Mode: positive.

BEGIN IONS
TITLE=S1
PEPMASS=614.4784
133.088 17
271.249 9
309.184 10
315.287 11 C19H39O3+
327.204 10
415.250 43 C18H39O10+
465.383 10
597.454 100 C31H65O10+ (loss of NH3)
598.458 24
614.479 64 C31H68NO10+ (precursor)
END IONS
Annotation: Tentative composition C31H68NO10+. This scan alone may not settle the call. Estimated probability 0.72. Elutes at 28.7 min.
Structure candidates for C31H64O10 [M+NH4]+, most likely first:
- CCCCCCCCCCCCCOCCOCCOCCOCCOCCOCCOCCOCCOCCO, p=0.23
- CC(C)CCCCCCCCCCOCCOCCOCCOCCOCCOCCOCCOCCOCCO, p=0.05
- CCCCCCCCCCC(C)COCCOCCOCCOCCOCCOCCOCCOCCOCCO, p=0.04
- not listed, p=0.68

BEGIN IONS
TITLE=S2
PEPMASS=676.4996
121.066 9 C8H9O+
291.229 18 C19H31O2+
399.236 12
525.376 18
526.377 11
583.425 9
659.468 30 C36H67O10+ (loss of NH3)
660.494 9
661.477 9
676.497 100 C36H70NO10+ (precursor)
END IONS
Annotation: Tentative composition C36H70NO10+. This scan alone may not settle the call. Estimated probability 0.71. Elutes at 28.4 min.

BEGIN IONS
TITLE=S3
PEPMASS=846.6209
133.086 10
262.190 7
283.260 100 C18H35O2+
284.268 67
292.713 6
409.322 8
473.095 18
829.620 7
830.594 27 C45H85NO10P+ (loss of CH4)
831.616 7
END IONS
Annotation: Tentative composition C46H89NO10P+. Estimated probability 0.60. Elutes at 30.8 min.

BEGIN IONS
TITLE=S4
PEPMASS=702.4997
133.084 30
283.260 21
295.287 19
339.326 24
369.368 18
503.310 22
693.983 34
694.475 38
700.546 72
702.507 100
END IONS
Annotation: Not annotated. Elutes at 31.9 min.

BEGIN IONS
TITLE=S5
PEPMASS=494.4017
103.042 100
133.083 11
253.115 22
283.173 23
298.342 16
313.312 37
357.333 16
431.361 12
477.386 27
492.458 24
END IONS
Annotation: Not annotated. Elutes at 32.4 min.

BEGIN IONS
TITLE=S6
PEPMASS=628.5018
133.084 6 C6H13O3+
415.252 100 C18H39O10+
416.260 17
611.471 4 C32H67O10+ (loss of NH3)
628.497 51 C32H70NO10+ (precursor)
END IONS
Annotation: Ion C32H70NO10+, likely [M+NH4]+ of C32H66O10; structure open. Estimated probability 0.87. Elutes at 29.9 min.
Structure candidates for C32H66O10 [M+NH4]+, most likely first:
- CCCCCCCCCCCCCCOCCOCCOCCOCCOCCOCCOCCOCCOCCO, p=0.39
- CCCCCCCCCCCCC(C)OCCOCCOCCOCCOCCOCCOCCOCCOCCO (in silico), p=0.04
- not listed, p=0.57

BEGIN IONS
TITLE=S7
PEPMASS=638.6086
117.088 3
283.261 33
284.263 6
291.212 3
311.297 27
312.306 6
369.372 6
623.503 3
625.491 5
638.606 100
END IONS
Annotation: Tentative composition C40H80NO4+. Elutes at 31.7 min.

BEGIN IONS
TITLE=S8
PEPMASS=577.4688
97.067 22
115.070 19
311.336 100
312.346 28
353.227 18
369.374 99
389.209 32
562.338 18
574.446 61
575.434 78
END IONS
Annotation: Composition C32H65O8+; not identified further. This ion alone may not settle the call. Some main peaks are unassigned, so the spectrum may be mixed. Elutes at 31.9 min.

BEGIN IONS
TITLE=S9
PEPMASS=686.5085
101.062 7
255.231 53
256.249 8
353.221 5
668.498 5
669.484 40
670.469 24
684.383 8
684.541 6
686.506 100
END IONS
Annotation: Tentative formulas, best first: C40H68N3O6+ (65% of fragment height). If C40H68N3O6+: peaks explained: 670.469 C39H64N3O6+, 669.484 C40H65N2O6+, 668.498 C40H66N3O5+, 255.231 C16H31O2+. Elutes at 28.2 min.

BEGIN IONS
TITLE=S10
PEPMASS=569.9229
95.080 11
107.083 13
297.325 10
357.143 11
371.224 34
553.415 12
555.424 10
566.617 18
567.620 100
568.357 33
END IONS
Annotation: Unknown. Elutes at 29.9 min.

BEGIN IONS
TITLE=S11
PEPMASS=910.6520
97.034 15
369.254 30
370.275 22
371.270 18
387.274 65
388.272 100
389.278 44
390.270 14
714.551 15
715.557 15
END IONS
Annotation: Unassigned. Elutes at 32.3 min.

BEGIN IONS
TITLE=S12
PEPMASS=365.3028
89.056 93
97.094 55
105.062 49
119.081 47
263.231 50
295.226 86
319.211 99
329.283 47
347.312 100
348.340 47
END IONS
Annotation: Losses from the precursor: 2 H2O to 329.283. Elutes at 30.4 min.

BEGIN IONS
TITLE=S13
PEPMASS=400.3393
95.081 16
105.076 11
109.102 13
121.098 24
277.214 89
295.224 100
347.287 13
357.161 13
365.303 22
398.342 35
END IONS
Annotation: Losses from the precursor: H2O + NH3 to 365.303. By mass alone: 109.102 C8H13+. Elutes at 30.4 min.

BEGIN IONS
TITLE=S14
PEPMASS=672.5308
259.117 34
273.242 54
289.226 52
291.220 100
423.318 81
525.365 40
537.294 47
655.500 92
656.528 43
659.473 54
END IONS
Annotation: Losses from the precursor: NH3 to 655.500. Elutes at 28.3 min.

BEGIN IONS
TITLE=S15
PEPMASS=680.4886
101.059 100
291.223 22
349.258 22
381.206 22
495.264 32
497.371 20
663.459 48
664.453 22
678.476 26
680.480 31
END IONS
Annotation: Tentative formulas, best first: C37H71NNaO6S+ (91% of fragment height). Losses from the precursor: NH3 to 663.459. Elutes at 30.5 min.

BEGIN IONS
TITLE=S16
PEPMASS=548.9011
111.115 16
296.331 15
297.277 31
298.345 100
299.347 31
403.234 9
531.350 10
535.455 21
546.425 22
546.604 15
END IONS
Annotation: By mass alone: 111.115 C8H15+. Elutes at 32.2 min.

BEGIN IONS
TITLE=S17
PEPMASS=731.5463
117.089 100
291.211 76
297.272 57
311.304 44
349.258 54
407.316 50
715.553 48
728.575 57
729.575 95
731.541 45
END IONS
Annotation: Unknown. Elutes at 32.2 min.

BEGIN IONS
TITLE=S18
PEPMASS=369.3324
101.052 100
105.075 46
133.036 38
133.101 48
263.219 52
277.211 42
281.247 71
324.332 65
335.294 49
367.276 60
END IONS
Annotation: Unassigned. Elutes at 30.6 min.

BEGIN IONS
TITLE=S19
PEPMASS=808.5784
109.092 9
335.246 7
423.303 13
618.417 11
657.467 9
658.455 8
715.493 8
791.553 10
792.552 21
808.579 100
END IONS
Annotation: Losses from the precursor: NH3 to 791.553. Elutes at 28.2 min.

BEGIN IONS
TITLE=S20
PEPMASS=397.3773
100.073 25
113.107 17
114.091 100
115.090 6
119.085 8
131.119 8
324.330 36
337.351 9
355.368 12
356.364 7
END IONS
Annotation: Losses from the precursor: C2H2O to 355.368. By mass alone: 131.119 C6H15N2O+, 113.107 C6H13N2+. Elutes at 31.3 min.

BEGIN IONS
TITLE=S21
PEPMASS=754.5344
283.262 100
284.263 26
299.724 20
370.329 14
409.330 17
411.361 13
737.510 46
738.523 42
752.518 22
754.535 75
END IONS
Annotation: Tentative formulas, best first: C44H72N3O7+ (77% of fragment height). Losses from the precursor: NH3 to 737.510. Elutes at 30.7 min.

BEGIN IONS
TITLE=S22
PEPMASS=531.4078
105.001 100 C3H5O2S+
112.081 14
273.189 13 C15H29O2S+
291.200 26 C15H31O3S+
345.208 55 C18H33O4S+
346.216 20
357.140 15
528.516 13
529.392 15
531.406 42 C30H59O5S+ (precursor)
END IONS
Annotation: [M+H]+ of C30H58O5S; a weak lead is CCCCCCCCCCCCOC(=O)CCSCCC(=O)OCCCCCCC(O)CCCCC or something close to it. Estimated probability 0.58. Elutes at 30.0 min.
Structure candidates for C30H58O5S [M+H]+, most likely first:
- Didodecyl 3,3'-sulphinylbispropionate, CCCCCCCCCCCCOC(=O)CC[S+]([O-])CCC(=O)OCCCCCCCCCCCC, p=0.30
- CCCCCCCCCCCCOC(=O)CCSCCC(=O)OCCCCCCC(O)CCCCC, p=0.05
- not listed, p=0.65

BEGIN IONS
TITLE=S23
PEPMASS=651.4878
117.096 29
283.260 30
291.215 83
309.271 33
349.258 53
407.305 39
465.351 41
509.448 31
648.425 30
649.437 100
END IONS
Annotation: Unassigned. Elutes at 30.3 min.

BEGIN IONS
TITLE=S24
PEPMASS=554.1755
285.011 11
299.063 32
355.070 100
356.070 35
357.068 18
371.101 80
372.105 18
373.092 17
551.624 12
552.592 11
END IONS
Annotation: Reads as siloxane background ion. Estimated probability 0.95. Elutes at 30.3 min.

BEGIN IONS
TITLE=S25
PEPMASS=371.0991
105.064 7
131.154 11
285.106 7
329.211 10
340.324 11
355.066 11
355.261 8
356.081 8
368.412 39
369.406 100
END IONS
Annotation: By mass alone: 131.154 C7H19N2+, 105.064 C3H9N2O2+. Elutes at 32.0 min.

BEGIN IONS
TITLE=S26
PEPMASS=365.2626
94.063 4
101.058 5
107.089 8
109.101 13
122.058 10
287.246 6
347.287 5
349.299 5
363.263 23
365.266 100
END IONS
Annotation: By mass alone: 109.101 C8H13+. Elutes at 31.1 min.

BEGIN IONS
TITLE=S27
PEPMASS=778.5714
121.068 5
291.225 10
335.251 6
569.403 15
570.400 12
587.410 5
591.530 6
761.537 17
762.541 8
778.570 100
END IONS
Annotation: Losses from the precursor: NH3 to 761.537. Elutes at 29.4 min.

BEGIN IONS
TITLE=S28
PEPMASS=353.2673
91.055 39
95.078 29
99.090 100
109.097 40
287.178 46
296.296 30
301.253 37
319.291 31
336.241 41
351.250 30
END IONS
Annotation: Losses from the precursor: NH3 to 336.241. By mass alone: 99.090 C5H11N2+. Elutes at 29.4 min.

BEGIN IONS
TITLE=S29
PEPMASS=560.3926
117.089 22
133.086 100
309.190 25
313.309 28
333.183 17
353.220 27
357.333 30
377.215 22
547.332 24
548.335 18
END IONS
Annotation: No confident match or formula. Elutes at 32.2 min.

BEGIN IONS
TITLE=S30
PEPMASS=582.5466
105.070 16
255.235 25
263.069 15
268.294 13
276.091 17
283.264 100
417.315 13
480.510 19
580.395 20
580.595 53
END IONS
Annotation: Tentative composition C36H72NO4+. Elutes at 29.2 min.

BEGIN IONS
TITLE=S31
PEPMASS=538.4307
283.263 100 C18H35O2+
284.268 16
521.402 5 C28H57O8+ (loss of NH3)
536.606 13
END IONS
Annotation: Likely CCCCCCCCCCCCCCCC(=O)OCCOCCOCCOCCOCCOCCO or a close isomer (C28H56O8, [M+NH4]+). Class: Fatty Acyls. Estimated probability 0.77. Elutes at 31.4 min.
Structure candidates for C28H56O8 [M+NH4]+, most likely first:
- CCCCCCCCCCCCCCCC(=O)OCCOCCOCCOCCOCCOCCO, p=0.77
- not listed, p=0.23

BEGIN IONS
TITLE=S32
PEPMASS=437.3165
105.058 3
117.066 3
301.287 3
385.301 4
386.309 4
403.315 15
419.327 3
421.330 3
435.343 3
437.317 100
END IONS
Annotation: Not annotated. Elutes at 29.0 min.

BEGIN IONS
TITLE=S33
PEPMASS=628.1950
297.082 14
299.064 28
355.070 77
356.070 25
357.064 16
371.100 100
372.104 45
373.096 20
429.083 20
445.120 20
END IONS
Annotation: Reads as siloxane background ion. Estimated probability 0.95. Elutes at 32.0 min.

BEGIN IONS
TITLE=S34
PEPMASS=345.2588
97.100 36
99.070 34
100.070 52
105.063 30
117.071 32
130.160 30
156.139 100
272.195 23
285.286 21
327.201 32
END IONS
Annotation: By mass alone: 130.160 C8H20N+, 97.100 C7H13+. Elutes at 28.6 min.

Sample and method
Organism or sample type: Bacteria (unidentified marine isolate)
Instrument: micrOTOF-Q II
Study design: Marine bacteria isolates were grown in A1 liquid medium and extracted with ethyl acetate for molecular networking. Isolates are annotated with insecticidal and cytotoxic activity and origin.
Material: bacterial culture extract
Method: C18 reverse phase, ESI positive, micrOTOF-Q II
Insecticidal activity class: C
Extract: ethyl acetate
Medium: A1 liquid medium
Data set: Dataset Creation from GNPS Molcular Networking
